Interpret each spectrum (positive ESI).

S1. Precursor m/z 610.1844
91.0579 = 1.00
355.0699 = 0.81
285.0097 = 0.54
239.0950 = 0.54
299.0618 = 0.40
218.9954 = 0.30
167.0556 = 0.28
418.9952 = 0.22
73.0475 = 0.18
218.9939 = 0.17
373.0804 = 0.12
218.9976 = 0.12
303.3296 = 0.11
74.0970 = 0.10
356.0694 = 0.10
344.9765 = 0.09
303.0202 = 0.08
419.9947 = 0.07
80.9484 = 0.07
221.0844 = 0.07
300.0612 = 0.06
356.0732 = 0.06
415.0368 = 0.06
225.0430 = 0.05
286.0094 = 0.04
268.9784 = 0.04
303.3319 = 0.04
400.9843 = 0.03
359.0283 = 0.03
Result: Reads as siloxane background ion. Elutes at 836 s.

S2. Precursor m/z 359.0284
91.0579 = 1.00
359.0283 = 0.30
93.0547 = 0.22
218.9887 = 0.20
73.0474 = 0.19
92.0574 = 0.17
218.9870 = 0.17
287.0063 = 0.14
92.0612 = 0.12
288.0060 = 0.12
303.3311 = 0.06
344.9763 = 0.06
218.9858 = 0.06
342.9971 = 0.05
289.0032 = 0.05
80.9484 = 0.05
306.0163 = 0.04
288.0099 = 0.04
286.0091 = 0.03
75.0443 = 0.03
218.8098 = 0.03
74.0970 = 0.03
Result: Tentative formulas, best first: C14H16ClN2O3S2+ (score 0.10, explains 53%). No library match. Elutes at 845 s.

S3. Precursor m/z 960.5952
89.0602 = 1.00 C4H9O2+ (*CCOCCO)
133.0860 = 0.51 C6H13O3+ (*CCOCCOCCO)
87.0446 = 0.24 C4H7O2+
218.9872 = 0.17
218.9854 = 0.15
303.3295 = 0.07
177.1122 = 0.06 C8H17O4+ (*CCOCCOCCOCCO)
73.0654 = 0.03
80.9484 = 0.03
Result: [M+NH4]+ of C42H86O22, probably OCCOCCOCCOCCOCCOCCOCCOCCOCCOCCOCCOCCOCCOCCOCCOCCOCCOCCOCCOCCOCCO. Class: Organooxygen compounds. Elutes at 853 s.
Chance of each structure for C42H86O22 [M+NH4]+: OCCOCCOCCOCCOCCOCCOCCOCCOCCOCCOCCOCCOCCOCCOCCOCCOCCOCCOCCOCCOCCO: 0.73; none of these: 0.27

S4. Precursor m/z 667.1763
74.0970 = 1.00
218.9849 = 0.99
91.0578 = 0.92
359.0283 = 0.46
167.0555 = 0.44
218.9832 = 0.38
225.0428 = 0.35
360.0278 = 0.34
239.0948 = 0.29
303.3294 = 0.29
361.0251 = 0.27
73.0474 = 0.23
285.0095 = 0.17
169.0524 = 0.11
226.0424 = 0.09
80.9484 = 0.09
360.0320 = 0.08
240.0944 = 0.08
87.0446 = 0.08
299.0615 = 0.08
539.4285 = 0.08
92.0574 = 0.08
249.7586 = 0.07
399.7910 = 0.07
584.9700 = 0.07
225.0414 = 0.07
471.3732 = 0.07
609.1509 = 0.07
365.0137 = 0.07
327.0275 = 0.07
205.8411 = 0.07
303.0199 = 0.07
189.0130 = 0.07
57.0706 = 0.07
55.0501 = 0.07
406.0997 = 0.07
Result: No confident formula. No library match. Elutes at 856 s.

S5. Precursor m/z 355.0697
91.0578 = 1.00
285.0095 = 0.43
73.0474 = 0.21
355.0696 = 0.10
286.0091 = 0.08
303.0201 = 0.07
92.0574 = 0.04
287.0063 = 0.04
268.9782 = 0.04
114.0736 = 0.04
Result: Reads as siloxane background ion. Elutes at 857 s.

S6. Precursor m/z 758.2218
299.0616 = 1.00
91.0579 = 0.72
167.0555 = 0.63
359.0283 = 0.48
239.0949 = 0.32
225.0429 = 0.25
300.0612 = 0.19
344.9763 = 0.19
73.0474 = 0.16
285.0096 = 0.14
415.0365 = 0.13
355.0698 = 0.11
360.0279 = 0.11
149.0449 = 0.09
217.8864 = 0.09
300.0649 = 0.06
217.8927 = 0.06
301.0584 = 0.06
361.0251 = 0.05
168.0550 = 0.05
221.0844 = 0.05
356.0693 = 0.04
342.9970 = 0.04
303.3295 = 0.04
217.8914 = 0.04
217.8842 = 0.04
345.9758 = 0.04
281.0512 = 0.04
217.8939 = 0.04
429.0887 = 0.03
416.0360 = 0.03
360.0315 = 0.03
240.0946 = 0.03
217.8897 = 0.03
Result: Reads as siloxane background ion. Elutes at 858 s.

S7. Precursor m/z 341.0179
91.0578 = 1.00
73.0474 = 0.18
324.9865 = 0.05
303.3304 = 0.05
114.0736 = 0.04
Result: Tentative formulas, best first: C14H14ClN2O2S2+ (score 0.22, explains 48%). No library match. Elutes at 860 s.

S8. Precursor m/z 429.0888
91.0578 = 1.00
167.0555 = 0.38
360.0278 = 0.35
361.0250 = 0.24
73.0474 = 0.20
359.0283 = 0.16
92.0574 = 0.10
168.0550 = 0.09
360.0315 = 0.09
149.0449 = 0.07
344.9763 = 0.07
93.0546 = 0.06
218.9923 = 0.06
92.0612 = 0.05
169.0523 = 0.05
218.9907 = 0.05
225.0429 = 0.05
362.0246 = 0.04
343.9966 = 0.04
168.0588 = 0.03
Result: Reads as siloxane background ion. A better scan would help confirm this. Elutes at 865 s.

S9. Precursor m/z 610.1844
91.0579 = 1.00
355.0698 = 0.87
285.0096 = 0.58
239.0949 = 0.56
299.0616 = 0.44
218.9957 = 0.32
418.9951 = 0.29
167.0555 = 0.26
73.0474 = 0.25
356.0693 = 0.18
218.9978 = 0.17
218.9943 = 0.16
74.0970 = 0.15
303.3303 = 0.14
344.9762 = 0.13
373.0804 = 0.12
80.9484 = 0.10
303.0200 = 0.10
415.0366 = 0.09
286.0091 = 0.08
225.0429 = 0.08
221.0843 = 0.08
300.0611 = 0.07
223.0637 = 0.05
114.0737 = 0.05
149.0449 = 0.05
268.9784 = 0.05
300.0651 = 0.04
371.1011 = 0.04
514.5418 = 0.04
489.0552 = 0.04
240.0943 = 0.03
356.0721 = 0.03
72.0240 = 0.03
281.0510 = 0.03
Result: Reads as siloxane background ion. Elutes at 867 s.

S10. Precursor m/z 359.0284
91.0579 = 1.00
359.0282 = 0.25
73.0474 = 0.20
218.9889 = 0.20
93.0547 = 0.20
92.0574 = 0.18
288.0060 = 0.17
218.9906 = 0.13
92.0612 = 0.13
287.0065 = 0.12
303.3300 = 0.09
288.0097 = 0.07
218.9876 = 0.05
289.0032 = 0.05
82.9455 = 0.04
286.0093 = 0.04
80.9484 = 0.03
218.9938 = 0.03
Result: Tentative formulas, best first: C14H16ClN2O3S2+ (score 0.14, explains 50%). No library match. Elutes at 876 s.

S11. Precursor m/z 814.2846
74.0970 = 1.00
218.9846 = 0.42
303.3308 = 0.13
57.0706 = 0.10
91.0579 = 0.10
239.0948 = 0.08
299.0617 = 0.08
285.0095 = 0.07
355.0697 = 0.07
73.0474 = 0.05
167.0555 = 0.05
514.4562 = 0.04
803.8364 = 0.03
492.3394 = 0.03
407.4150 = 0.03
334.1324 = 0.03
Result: No confident formula. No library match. Elutes at 880 s.

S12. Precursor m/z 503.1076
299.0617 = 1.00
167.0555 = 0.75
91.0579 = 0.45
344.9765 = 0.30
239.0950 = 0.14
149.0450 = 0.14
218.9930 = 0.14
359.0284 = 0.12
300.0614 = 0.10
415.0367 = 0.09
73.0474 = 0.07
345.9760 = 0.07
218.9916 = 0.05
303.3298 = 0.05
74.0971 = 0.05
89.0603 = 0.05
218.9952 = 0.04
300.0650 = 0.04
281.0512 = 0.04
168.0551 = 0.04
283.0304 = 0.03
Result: Reads as siloxane background ion. Elutes at 883 s.

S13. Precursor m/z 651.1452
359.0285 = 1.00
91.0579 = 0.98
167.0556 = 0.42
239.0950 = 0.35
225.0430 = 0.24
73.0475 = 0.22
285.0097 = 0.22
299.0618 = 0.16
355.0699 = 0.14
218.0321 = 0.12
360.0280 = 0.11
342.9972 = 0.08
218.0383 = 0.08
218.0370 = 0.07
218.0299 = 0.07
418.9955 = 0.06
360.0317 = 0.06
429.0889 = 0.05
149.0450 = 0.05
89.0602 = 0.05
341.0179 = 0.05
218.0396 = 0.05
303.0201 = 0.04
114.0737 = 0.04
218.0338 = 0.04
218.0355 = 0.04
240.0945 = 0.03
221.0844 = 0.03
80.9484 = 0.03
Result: Reads as siloxane background ion. Elutes at 884 s.

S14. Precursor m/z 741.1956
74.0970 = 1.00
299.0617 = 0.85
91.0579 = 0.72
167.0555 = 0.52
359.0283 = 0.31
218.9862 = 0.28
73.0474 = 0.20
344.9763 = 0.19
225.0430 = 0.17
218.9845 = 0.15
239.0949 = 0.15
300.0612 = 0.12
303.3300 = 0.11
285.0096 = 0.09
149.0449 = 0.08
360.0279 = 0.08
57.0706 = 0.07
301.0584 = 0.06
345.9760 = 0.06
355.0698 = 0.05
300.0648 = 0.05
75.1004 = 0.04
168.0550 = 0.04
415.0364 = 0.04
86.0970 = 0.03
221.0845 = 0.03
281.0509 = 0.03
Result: Reads as siloxane background ion. Elutes at 894 s.

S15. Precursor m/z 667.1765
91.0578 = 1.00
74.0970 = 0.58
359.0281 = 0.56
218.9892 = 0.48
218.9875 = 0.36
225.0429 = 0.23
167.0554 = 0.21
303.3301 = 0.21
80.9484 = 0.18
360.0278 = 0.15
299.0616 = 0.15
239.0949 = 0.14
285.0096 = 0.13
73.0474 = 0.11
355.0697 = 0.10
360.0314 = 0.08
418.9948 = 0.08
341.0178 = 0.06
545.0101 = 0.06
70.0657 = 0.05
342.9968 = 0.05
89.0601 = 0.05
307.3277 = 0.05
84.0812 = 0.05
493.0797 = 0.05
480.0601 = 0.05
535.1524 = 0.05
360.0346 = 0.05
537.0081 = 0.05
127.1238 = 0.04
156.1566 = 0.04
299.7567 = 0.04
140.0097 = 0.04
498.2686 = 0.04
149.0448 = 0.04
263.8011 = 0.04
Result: Reads as siloxane background ion. Elutes at 905 s.

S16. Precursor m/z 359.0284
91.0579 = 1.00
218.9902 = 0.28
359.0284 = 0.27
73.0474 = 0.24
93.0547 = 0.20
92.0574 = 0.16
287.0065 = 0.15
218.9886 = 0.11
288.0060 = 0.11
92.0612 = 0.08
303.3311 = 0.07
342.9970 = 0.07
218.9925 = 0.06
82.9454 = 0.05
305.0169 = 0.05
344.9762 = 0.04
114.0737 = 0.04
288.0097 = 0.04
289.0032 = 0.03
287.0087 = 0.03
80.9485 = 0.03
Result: Tentative formulas, best first: C14H16ClN2O3S2+ (score 0.11, explains 54%). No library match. Elutes at 908 s.

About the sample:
Instrument: Q Exactive HF
Run type: blank
Study: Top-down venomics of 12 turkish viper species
Keywords: Venom, Top-down proteomics, Top-down venomics
